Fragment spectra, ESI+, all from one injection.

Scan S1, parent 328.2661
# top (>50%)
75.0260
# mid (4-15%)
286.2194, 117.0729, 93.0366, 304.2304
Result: Neutral losses: C3H6 to 286.2194. Ranked ion formulas (unconfirmed): C19H38NOS+, score 0.37. Eluted at 10.7 min.

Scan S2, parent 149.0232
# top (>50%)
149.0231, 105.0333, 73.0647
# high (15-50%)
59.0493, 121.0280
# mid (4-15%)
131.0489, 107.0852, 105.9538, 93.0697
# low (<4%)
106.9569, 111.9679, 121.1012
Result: Tentative composition C8H5O3+. Possibly formed in the source. Eluted at 10.8 min.

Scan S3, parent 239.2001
# top (>50%)
105.0333, 121.1011 [C9H13+], 163.0750, 93.0697 [C7H9+], 81.0698 [C6H9+]
# high (15-50%)
95.0854 [C7H11+], 109.1013 [C8H13+], 119.0856 [C9H11+], 59.0492 [C3H7O+], 107.0858 [C8H11+], 147.1165, 146.1037, 133.1015, 83.0491 [C5H7O+], 91.0540 [C7H7+], 105.0698 [C8H9+], 57.0700 [C4H9+]
# mid (4-15%)
135.1168 [C10H15+], 96.0888, 123.1171 [C9H15+], 134.1045, 221.1890 [C15H25O+], 72.0444, 111.0804 [C7H11O+], 55.0545 [C4H7+], 122.1056, 103.0753 [C5H11O2+], 125.0965 [C8H13O+], 203.1804, 181.0508, 110.1045, 177.9982, 108.0894, 99.0800 [C6H11O+], 79.0544 [C6H7+], 94.0733
Result: Ion C15H27O2+, likely [M+H]+ of C15H26O2; structure open. Eluted at 10.6 min.

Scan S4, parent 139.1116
# top (>50%)
111.0438, 93.0698 [C7H9+], 81.0698 [C6H9+], 98.9611, 121.1012 [C9H13+], 139.1120 [precursor]
# high (15-50%)
95.0854 [C7H11+], 79.0542 [C6H7+], 116.9720, 93.0335, 83.0490 [C5H7O+], 65.0386 [C5H5+]
# mid (4-15%)
113.9638, 57.9349, 69.0699 [C5H9+], 126.9676, 95.0495 [C6H7O+], 91.0544 [C7H7+], 97.0648 [C6H9O+], 67.0542 [C5H7+], 112.0392, 56.9649, 66.0415, 112.0473
Result: Composition C9H15O+; not identified further. Eluted at 10.5 min.

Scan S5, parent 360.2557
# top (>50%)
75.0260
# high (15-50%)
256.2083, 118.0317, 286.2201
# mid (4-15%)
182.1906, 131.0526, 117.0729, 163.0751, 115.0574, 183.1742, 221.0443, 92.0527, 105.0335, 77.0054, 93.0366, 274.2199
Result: Ranked ion formulas (unconfirmed): C19H38NO3S+, score 0.76. If right, neutral C19H37NO3S, [M+H]+. If C19H38NO3S+: fragments: 286.2201 C16H32NOS+, 274.2199 C15H32NOS+, 256.2083 C15H30NS+, 183.1742 C12H23O+, 182.1906 C12H24N+, 163.0751 C10H11O2+, 131.0526 C6H11OS+, 118.0317 C4H8NOS+, 117.0729 C6H13S+, 115.0574 C6H11S+, 105.0335 C7H5O+, 93.0366 C3H9OS+, 92.0527 C3H10NS+, 77.0054 C2H5OS+, 75.0260 C3H7S+. Eluted at 10.6 min.

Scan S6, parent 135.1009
# top (>50%)
73.0647 [C4H9O+ (piece *CCOCC)]
# high (15-50%)
89.0595 [C4H9O2+]
# mid (4-15%)
107.0853, 93.0697, 79.0542, 74.0680
Result: Likely 2-(2-Ethoxyethoxy)ethanol, CCOCCOCCO (C6H14O3, [M+H]+). Eluted at 10.4 min.
Structure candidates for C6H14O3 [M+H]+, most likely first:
  2-(2-Ethoxyethoxy)ethanol, CCOCCOCCO 0.79
  other 0.21

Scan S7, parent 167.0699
# top (>50%)
167.0700 [precursor]
# high (15-50%)
137.0596 [C8H9O2+], 139.0750 [C8H11O2+]
# mid (4-15%)
84.9596, 109.1009, 111.0202, 73.0646
# low (<4%)
124.0515, 107.0853, 107.0487 [C7H7O+], 79.0539 [C6H7+], 149.0593 [C9H9O2+], 121.1011, 121.0649 [C8H9O+], 142.9670
Result: Ion C9H11O3+, likely [M+H]+ of C9H10O3; structure open. Eluted at 10.5 min.

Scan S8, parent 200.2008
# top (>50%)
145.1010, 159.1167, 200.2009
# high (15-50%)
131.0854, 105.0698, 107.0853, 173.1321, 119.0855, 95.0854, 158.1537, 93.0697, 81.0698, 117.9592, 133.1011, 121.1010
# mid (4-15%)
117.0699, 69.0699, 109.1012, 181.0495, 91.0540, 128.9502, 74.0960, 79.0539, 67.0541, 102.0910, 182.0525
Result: Ion C12H26NO+, likely [M+H]+ of C12H25NO; structure open. Much of the strong signal is not assigned to this ion. Eluted at 10.7 min.

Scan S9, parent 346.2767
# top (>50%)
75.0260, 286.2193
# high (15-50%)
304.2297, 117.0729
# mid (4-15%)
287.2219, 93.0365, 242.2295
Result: Neutral losses: C3H6 to 304.2297. Ranked ion formulas (unconfirmed): C19H40NO2S+, score 0.72. If right, neutral C19H39NO2S, [M+H]+. If C19H40NO2S+: main product ions: 304.2297 C16H34NO2S+, 286.2193 C16H32NOS+, 117.0729 C6H13S+, 93.0365 C3H9OS+, 75.0260 C3H7S+. Eluted at 10.8 min.

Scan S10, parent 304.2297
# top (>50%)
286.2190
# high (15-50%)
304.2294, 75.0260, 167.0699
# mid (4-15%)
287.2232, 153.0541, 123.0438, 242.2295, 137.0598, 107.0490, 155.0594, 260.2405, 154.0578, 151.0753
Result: Neutral losses: H2O to 286.2190. Ranked ion formulas (unconfirmed): C16H34NO2S+, score 0.26. Eluted at 10.5 min.

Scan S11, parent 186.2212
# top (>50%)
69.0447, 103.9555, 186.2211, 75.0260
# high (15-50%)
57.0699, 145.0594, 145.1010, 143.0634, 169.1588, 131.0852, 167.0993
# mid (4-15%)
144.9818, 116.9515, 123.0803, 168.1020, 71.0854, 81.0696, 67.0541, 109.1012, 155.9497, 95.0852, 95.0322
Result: Tentative composition C12H28N+. This scan alone may not settle the call. Much of the strong signal is not assigned to this ion. Eluted at 10.4 min.

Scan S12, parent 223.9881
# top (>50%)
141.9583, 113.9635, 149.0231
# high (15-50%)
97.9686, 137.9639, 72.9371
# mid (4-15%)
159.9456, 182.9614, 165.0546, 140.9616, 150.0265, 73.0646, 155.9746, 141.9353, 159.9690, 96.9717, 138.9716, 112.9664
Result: Reads as inorganic or metal-containing ion. Eluted at 10.8 min.

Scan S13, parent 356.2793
# top (>50%)
161.0956 [C11H13O+], 249.1846
# high (15-50%)
177.0909 [C11H13O2+], 170.1538 [C10H20NO+], 176.1197 [C12H16O+•]
# mid (4-15%)
118.0776 [C9H10+•], 315.0846, 175.1119 [C12H15O+], 160.1248, 231.2045, 274.0753, 100.0983, 52.9407, 69.9648
Result: Tentative composition C20H38NO4+. Eluted at 10.6 min.

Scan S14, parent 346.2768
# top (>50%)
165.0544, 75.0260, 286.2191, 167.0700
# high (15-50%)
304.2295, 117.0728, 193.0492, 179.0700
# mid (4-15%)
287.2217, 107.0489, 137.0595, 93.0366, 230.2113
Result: Neutral losses: C3H6 to 304.2295. Small ions: 107.0489 C7H7O+. Eluted at 10.6 min.

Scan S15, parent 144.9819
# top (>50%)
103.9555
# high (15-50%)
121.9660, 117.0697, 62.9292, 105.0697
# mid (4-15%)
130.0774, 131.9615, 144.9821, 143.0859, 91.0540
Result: Reads as inorganic or metal-containing ion. Eluted at 10.6 min.

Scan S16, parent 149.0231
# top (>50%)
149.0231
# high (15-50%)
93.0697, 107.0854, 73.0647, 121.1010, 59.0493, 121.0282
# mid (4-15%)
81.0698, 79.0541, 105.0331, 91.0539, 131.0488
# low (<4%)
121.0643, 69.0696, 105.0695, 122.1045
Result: Tentative composition C8H5O3+. This spectrum alone may not be enough to confirm it. Eluted at 10.4 min.

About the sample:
The study covers: Aspergillaceae sp., Meruliaceae sp.
Mass spectrometer: Q Exactive Plus
Sample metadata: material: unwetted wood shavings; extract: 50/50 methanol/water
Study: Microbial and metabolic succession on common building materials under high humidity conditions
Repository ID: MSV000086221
